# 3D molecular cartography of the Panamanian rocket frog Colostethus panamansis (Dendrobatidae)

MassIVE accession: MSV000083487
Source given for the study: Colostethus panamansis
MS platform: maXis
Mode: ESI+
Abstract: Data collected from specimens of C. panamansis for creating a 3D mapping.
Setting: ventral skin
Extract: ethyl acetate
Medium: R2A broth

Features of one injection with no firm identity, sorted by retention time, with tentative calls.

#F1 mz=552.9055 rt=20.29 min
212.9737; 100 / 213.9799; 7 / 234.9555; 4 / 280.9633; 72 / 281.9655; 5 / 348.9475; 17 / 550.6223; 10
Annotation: Likely inorganic or metal-containing ion. Estimated probability 0.80.

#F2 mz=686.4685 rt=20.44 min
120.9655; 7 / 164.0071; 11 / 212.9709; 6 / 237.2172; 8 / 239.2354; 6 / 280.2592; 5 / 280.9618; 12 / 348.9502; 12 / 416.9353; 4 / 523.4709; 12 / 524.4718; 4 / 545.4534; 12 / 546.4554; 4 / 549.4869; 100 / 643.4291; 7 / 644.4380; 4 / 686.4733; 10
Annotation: Tentative composition C35H70NNaO8P+. Another ion of the same compound would help confirm this. Estimated probability 0.52.
Peak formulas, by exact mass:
164.0071 C2H8NNaO4P+
237.2172 C14H30NaO+
239.2354 C16H31O+
280.2592 C16H35NNaO+
545.4534 C33H62NaO4+
549.4869 C33H66NaO4+
643.4291 C33H65NaO8P+
686.4733 C35H70NNaO8P+ (precursor)

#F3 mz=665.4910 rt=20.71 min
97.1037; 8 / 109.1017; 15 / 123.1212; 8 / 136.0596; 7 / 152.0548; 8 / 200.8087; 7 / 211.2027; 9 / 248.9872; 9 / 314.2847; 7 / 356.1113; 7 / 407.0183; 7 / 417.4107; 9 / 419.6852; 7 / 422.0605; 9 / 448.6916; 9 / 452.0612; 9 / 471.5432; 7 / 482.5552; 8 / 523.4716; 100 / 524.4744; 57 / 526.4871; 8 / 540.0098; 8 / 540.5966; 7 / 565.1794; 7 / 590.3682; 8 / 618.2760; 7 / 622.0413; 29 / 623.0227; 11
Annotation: Losses from the precursor: C2H8NO4P to 524.4744. Small ions: 109.1017 C8H13+.
